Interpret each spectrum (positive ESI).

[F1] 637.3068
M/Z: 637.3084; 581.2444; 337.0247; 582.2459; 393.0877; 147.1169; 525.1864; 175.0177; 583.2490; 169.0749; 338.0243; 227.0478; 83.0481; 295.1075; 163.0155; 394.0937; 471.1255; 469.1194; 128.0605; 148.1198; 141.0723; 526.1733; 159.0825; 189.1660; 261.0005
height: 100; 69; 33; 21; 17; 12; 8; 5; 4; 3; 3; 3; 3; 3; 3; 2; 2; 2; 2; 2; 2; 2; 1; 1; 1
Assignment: Tentative composition C33H51O8P2+. tR 424 s.
Structure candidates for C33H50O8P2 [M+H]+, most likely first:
  CC(C)(C)c1ccc(OP2(=O)OCC3(CO2)COP(=O)(Oc2ccc(C(C)(C)C)cc2C(C)(C)C)OC3)c(C(C)(C)C)c1 0.47
  something else 0.53

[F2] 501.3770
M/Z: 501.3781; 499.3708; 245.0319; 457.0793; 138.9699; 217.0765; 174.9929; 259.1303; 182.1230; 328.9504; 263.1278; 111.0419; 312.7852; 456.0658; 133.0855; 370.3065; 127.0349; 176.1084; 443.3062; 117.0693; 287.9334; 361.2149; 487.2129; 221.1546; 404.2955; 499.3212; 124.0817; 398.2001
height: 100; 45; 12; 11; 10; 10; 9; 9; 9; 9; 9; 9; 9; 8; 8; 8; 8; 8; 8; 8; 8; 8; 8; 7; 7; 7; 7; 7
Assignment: Low-mass fragments fit 133.0855 C6H13O3+, 117.0693 C9H9+. Possible markers: 133.0855 (polyethylene glycol unit). tR 403 s.

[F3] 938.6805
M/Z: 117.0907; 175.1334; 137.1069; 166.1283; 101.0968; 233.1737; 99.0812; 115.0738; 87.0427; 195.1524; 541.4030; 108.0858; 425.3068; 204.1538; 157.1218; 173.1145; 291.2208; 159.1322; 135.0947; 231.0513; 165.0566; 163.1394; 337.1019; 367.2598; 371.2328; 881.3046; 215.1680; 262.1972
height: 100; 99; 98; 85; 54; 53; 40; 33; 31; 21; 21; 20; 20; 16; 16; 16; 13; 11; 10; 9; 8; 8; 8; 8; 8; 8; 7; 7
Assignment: Low-mass fragments fit 157.1218 C9H17O2+, 137.1069 C8H13N2+, 117.0907 C6H13O2+. tR 584 s.

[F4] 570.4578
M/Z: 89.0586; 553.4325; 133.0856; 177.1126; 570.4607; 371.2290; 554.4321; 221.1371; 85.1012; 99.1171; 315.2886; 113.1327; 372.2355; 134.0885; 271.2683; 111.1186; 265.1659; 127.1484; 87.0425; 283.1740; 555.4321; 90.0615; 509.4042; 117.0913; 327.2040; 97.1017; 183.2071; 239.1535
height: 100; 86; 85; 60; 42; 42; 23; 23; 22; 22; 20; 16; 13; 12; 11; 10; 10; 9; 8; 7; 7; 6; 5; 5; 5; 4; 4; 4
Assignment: Ion C29H64NO9+, likely [M+NH4]+ of C29H60O9; structure open. Likely class: Organooxygen compounds. tR 359 s.
Structure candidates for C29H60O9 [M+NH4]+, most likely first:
  CCCCCCCCCCCCCOCCOCCOCCOCCOCCOCCOCCOCCO 0.33
  CC(C)CCCCCCCCCCOCCOCCOCCOCCOCCOCCOCCOCCO 0.07
  something else 0.60

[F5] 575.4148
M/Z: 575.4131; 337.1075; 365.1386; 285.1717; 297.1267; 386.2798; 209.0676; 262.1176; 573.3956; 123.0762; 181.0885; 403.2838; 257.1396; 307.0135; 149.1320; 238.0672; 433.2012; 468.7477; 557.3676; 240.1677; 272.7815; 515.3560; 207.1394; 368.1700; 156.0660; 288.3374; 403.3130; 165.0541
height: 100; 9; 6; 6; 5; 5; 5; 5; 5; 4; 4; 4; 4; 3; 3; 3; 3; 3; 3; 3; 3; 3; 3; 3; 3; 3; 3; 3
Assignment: Low-mass fragments fit 156.0660 C7H10NO3+, 149.1320 C11H17+. tR 385 s.

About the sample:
Source: Homo sapiens
MS platform: maXis
Material: stool
Recent antibiotic use: <6 months
Extract: ethanol extraction
Study: CMI - UVA Fecal Metabolomics 10.11.2018
Repository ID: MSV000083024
